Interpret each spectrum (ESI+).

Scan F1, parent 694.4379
385.295 36 <C22H41O5+>
367.284 26 <C22H39O4+>
293.123 21 <C12H21O8+>
239.091 13 <C12H15O5+>
197.154 29 <C12H21O2+>
189.149 17 <C10H21O3+>
179.143 37 <C12H19O+>
171.138 41 <C10H19O2+>
161.133 28 <C12H17+>
155.143 21 <C10H19O+>
153.127 44 <C10H17O+>
153.055 15 <C8H9O3+>
147.065 14 <C6H11O4+>
137.133 49 <C10H17+>
135.117 27 <C10H15+>
129.055 42 <C6H9O3+>
111.044 33 <C6H7O2+>
95.086 24 <C7H11+>
85.029 100 <C4H5O2+>
83.050 28 <C5H7O+>
81.071 26 <C6H9+>
71.050 62 <C4H7O+>
Annotation?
Tentatively CCCCCCC=CCC(CC(=O)O)OC(=O)CC(CCCCCCC)OC1OC(C)C(O)C(O)C1OC1OC(C)C(O)C(O)C1O or a related isomer (C34H60O13, [M+NH4]+). Class: Fatty Acyls. Estimated probability 0.52. Retention time: 317 s.
Ranked candidates for C34H60O13 [M+NH4]+: CCCCCCC=CCC(CC(=O)O)OC(=O)CC(CCCCCCC)OC1OC(C)C(O)C(O)C1OC1OC(C)C(O)C(O)C1O (0.17); CCCCCC=CCCC(CC(=O)OC(CCCCCCC)CC(=O)O)OC1OC(C)C(O)C(O)C1OC1OC(C)C(O)C(O)C1O (0.03); none of these (0.80)

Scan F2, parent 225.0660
225.066 100 <C13H9N2O2+ precursor>
207.056 79 <C13H7N2O+ (loss of H2O)>
179.060 18 <C12H7N2+ (loss of CH2O2)>
Identity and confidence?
[M+H]+ of C13H8N2O2, probably phenazine-1-carboxylic acid, O=C(O)c1cccc2nc3ccccc3nc12. Class: Diazanaphthalenes. Estimated probability 0.90. Retention time: 317 s.
Ranked candidates for C13H8N2O2 [M+H]+: phenazine-1-carboxylic acid, O=C(O)c1cccc2nc3ccccc3nc12 (0.90); none of these (0.10)

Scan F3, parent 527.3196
527.320 100 <C26H48NaO9+ precursor>
471.146 1
455.548 1
382.814 1
381.261 16 <C20H38NaO5+>
357.188 11 <C16H30NaO7+>
307.834 1
211.131 18 <C10H20NaO3+>
187.057 1
169.047 2 <C6H10NaO4+>
107.026 1
107.012 1 <C4H4NaO2+>
64.038 1
Annotation?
Likely Rha-C10-C10, CCCCCCCC(CC(=O)O)OC(=O)CC(CCCCCCC)OC1OC(C)C(O)C(O)C1O or a close isomer (C26H48O9, [M+Na]+). Class: Fatty Acyls. Estimated probability 0.79. Retention time: 317 s.
Ranked candidates for C26H48O9 [M+Na]+: Rha-C10-C10, CCCCCCCC(CC(=O)O)OC(=O)CC(CCCCCCC)OC1OC(C)C(O)C(O)C1O (0.79); none of these (0.21)

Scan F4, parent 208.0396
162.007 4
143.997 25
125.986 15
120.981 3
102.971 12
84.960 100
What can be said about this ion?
Reads as calcium adduct ion (CaC7H10N3O2+). Estimated probability 0.80. Retention time: 318 s.

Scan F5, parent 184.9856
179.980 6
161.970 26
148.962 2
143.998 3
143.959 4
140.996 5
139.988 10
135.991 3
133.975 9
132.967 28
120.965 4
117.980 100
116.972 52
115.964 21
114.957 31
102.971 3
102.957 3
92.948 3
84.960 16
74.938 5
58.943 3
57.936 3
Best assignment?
Reads as inorganic or metal-containing ion. Estimated probability 0.80. Retention time: 318 s.

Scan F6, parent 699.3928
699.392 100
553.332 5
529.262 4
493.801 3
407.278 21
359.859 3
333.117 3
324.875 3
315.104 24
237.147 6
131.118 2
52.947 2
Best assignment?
Best ion formula, uncertain: C34H60NaO13+. Retention time: 318 s.

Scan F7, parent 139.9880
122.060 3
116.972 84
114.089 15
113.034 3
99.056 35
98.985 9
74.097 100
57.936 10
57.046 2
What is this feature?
Reads as inorganic or metal-containing ion. A better scan would help confirm this. Estimated probability 0.78. Retention time: 318 s.

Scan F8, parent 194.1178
194.118 100 <C11H16NO2+ precursor>
135.117 1
135.044 58 <C8H7O2+ (loss of C3H9N)>
130.016 2
107.049 4 <C7H7O+ (loss of C4H9NO)>
58.066 14 <C3H8N+>
Which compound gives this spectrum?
[M]+ of C11H16NO2; best candidate, uncertain: (4-carboxyphenyl)methyl-trimethylazanium, C[N+](C)(C)Cc1ccc(C(=O)O)cc1. Estimated probability 0.58. Retention time: 318 s.
Ranked candidates for C11H16NO2 [M]+: (4-carboxyphenyl)methyl-trimethylazanium, C[N+](C)(C)Cc1ccc(C(=O)O)cc1 (0.58); (3-carboxyphenyl)methyl-trimethylazanium, C[N+](C)(C)Cc1cccc(C(=O)O)c1 (0.06); none of these (0.36)

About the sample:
Species: Pseudomonas aeruginosa
Mass spectrometer: Q Exactive Focus
Study design: Training dataset for computational metabolomics workshops. Pseudomonas aeruginosa PA14 wild type is compared with an M1 mutant, alongside medium controls and pooled QC samples.
Preparation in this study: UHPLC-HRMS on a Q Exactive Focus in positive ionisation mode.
Sample: genotype: M1 mutant; strain: PA14; method: UHPLC-HRMS Q Exactive Focus positive mode
Dataset: PA M1 PA14 dataset workshop material
Tags: workshop, pseudomonas aeruginosa
